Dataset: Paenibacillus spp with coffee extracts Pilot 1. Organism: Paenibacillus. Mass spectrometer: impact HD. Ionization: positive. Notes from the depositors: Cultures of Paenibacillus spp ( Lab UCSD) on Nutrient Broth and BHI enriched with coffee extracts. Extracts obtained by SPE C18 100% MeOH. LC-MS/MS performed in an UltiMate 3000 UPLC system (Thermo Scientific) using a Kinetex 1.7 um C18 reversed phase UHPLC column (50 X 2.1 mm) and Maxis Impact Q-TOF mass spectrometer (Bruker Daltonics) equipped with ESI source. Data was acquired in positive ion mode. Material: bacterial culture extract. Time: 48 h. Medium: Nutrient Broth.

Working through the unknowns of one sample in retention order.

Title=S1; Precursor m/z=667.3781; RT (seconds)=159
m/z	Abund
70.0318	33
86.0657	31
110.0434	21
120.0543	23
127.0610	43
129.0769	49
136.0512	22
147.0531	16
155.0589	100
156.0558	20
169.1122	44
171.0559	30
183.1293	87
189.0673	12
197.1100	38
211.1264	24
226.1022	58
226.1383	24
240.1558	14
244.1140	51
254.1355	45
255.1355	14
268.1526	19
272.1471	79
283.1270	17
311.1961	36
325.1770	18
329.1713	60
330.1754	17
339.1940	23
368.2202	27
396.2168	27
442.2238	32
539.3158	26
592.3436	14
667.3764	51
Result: Mass differences fit C2H5NO2 to 592.3436.

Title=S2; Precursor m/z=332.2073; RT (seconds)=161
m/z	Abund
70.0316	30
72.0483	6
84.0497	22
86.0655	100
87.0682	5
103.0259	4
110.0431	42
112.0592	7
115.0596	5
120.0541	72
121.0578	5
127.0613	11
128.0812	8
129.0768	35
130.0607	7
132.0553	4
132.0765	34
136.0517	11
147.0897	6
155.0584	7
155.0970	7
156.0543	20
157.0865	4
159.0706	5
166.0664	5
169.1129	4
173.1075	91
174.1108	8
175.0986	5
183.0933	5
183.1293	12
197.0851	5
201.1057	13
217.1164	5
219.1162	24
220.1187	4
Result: Fragments with one fitting formula: 173.1075 C11H13N2+, 128.0812 C5H10N3O+.

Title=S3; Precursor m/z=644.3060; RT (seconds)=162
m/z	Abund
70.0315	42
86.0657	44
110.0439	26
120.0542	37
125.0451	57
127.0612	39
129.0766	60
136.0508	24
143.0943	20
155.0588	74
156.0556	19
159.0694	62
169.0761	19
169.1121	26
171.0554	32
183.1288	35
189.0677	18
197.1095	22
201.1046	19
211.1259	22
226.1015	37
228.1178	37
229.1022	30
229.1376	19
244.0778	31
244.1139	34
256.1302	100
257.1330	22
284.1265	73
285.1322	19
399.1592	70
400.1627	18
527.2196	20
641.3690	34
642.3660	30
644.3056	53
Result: Fragments with one fitting formula: 156.0556 C9H6N3+.

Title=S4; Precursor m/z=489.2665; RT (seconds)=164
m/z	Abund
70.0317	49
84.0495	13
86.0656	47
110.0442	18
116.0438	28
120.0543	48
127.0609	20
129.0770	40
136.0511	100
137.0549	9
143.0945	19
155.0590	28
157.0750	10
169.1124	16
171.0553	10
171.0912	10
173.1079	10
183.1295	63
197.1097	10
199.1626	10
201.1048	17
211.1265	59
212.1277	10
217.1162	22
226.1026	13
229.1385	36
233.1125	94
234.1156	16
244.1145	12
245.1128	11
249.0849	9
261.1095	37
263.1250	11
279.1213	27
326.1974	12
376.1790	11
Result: Fragments with one fitting formula: 171.0912 C11H11N2+.

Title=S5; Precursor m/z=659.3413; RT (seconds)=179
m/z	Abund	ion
70.0318	9
120.0545	16
121.0576	1
141.0784	25
142.0815	2
155.0591	1
169.0760	41	C11H9N2+
170.0791	4
183.0929	3
199.0895	25
200.0925	3
217.1167	10
218.1194	1
227.0865	47
228.0896	6
229.1021	19
230.1048	2
245.1118	10	C8H15N5O4+•
246.1156	2
247.1140	9	C7H15N6O4+
298.1431	8	C18H20NO3+
299.1466	2
316.1552	9
317.1582	2
326.1614	6
344.1725	100	C17H22N5O3+
345.1756	19
346.1768	3
374.1633	4
413.2122	4
491.2466	14	C19H35N6O9+ loss of C13H12
492.2496	4
542.2584	3
588.3020	4
657.3677	3
659.3408	24	C32H47N6O9+ precursor
Result: Tentative composition C32H47N6O9+. This spectrum alone may not be enough to confirm it. Confidence 0.68.
Chance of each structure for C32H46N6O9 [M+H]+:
  CC(N)C(=O)N1CCCC1C(=O)NC(Cc1ccccc1)C(=O)N1CCCC1C(=O)NC(CCC(=O)O)C(=O)NC(C(=O)O)C(C)C (in silico) 0.15
  none of these 0.85

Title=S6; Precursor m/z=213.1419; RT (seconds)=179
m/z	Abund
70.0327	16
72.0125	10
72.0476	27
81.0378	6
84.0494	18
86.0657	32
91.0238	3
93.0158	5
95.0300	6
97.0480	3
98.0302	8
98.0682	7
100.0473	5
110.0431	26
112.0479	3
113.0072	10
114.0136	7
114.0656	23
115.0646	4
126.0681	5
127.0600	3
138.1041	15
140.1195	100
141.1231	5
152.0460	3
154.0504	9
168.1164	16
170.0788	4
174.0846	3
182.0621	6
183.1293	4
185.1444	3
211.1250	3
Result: Not annotated.

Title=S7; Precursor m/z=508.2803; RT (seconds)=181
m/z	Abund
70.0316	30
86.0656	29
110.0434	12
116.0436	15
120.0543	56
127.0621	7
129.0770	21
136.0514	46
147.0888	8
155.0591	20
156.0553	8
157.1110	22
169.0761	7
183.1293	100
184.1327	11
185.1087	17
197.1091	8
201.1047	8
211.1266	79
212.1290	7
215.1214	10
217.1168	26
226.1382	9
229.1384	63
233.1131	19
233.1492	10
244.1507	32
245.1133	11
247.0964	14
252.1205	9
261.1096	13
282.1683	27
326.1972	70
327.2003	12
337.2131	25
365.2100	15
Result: Fragments with one fitting formula: 156.0553 C9H6N3+.

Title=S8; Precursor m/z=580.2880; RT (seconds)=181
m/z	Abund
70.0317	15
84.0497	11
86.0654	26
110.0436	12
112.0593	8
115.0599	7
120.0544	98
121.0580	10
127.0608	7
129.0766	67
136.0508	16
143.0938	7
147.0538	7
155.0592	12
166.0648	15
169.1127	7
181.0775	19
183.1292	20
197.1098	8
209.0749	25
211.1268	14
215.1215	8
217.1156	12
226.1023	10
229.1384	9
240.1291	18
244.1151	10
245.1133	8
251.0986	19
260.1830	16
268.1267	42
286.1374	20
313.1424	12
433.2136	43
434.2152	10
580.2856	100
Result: No annotation.

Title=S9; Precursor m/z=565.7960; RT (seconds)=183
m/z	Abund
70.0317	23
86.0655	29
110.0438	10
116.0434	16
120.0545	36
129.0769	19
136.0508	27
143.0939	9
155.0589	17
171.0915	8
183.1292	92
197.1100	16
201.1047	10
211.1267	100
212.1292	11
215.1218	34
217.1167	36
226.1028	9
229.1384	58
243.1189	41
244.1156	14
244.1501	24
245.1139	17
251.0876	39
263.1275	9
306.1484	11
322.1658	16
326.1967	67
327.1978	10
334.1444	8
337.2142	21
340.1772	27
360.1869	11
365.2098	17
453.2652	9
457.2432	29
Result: Fragments with one fitting formula: 171.0915 C11H11N2+.

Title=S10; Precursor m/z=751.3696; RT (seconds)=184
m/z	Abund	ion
70.0317	16
72.0479	5
120.0546	10
136.0512	28	C6H6N3O+
166.0648	35	C12H8N+
169.1125	34
181.0773	10
197.1099	39
198.1126	5
209.0744	18
229.1021	5
229.1386	4
233.1127	43	C9H17N2O5+
234.1155	7
244.1145	5	C6H18N3O7+
261.1095	66	C11H13N6O2+
262.1127	12
263.1253	94	C11H15N6O2+
264.1285	16
293.1011	5	C15H17O6+
298.1648	5
326.1610	70
327.1640	12
342.1721	15	C21H20N5+
360.1836	34
361.1864	7
374.1629	11
390.1602	4
392.1744	12
461.2351	21	C18H33N6O8+
462.2383	6
489.2307	100	C19H33N6O9+
490.2339	31
491.2375	5
588.3011	10	C29H42N5O8+ loss of C9H9NO2
751.3684	67	C38H51N6O10+ precursor
Result: Tentative composition C38H51N6O10+. This spectrum alone may not be enough to confirm it. Confidence 0.63.
Chance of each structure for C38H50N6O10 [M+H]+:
  CC(C)C(NC(=O)C1CCCN1C(=O)C(N)Cc1ccc(O)cc1)C(=O)NC(CCC(=O)O)C(=O)N1CCCC1C(=O)NC(Cc1ccccc1)C(=O)O 0.42
  none of these 0.58

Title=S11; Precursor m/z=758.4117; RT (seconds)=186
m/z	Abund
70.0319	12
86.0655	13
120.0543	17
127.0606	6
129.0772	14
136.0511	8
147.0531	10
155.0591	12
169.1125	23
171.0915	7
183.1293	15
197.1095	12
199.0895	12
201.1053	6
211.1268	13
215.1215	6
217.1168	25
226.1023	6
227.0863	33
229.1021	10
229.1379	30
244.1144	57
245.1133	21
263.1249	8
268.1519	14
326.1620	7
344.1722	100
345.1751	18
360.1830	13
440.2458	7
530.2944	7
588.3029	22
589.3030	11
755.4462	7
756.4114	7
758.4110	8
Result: Fragments with one fitting formula: 171.0915 C11H11N2+.

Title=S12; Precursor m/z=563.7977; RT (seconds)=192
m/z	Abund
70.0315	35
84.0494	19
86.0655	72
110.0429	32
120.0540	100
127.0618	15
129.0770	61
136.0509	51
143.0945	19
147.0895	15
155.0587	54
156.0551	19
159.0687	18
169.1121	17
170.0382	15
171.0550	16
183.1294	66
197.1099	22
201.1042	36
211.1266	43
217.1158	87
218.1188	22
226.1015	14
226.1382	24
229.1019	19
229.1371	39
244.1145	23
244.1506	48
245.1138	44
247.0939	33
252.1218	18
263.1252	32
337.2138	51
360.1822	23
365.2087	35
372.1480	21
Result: Fragments with one fitting formula: 156.0551 C9H6N3+.

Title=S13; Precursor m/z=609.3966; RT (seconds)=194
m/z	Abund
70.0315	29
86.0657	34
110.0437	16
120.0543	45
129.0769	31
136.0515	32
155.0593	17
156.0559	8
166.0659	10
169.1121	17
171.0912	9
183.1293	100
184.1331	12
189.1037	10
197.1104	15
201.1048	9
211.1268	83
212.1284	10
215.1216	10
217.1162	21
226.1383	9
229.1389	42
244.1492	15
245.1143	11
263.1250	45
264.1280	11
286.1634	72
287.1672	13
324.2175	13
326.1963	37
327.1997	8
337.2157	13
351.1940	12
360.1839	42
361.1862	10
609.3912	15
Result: Fragments with one fitting formula: 171.0912 C11H11N2+, 166.0659 C12H8N+.

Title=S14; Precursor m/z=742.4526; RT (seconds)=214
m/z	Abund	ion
70.0317	11
86.0657	12
120.0544	17
127.0612	21	C4H7N4O+
155.0594	48	C10H7N2+
183.1296	87
184.1334	11
197.1094	6
211.1267	100
212.1297	13
217.1170	17
223.1286	7	C8H19N2O5+
229.1386	26
231.1546	31
245.1143	17
268.1522	7	C10H18N7O2+
274.1422	10
284.1269	28
302.1388	25
324.2179	40
325.2211	7
342.1707	6
370.2034	12
371.2021	16
399.1956	26	C27H27O3+
400.2001	7
441.3021	70
442.3038	21
484.2888	21
485.2918	8
512.2823	25	C22H38N7O7+
513.2878	9
597.3750	12	C32H49N6O5+ loss of C6H11NO3
625.3720	24
626.3751	11
742.4499	27	C38H60N7O8+ precursor
Result: Tentative composition C38H60N7O8+. This spectrum alone may not be enough to confirm it. Confidence 0.58.
Chance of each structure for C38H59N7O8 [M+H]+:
  CCC(C)C(NC(=O)C(NC(=O)C1CCCN1C(=O)C(Cc1ccccc1)NC(=O)C1CCCN1C(=O)CN)C(C)CC)C(=O)NC(C(=O)O)C(C)C 0.13
  CCC(C)C(NC(=O)C1CCCN1C(=O)C(Cc1ccccc1)NC(=O)C1CCCN1C(=O)CN)C(=O)NC(CC(C)C)C(=O)NC(C(=O)O)C(C)C 0.07
  none of these 0.80

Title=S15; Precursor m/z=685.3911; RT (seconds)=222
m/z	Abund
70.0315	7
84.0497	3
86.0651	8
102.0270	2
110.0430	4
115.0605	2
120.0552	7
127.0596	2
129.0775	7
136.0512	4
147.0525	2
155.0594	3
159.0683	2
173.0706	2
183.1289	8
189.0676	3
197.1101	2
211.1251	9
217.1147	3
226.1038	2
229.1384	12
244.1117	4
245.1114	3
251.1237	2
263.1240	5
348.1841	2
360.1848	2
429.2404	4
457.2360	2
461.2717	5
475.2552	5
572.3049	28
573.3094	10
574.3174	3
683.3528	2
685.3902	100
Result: Unknown.

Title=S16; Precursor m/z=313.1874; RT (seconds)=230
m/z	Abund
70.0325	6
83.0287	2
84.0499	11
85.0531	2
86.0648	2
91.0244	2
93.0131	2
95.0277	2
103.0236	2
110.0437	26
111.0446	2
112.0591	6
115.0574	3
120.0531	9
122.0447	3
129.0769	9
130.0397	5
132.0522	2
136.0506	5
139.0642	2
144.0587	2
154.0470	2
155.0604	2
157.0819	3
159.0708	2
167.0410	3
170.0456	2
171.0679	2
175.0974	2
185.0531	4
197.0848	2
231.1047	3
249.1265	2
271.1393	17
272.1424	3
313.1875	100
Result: Mass differences fit C3H6 to 271.1393.
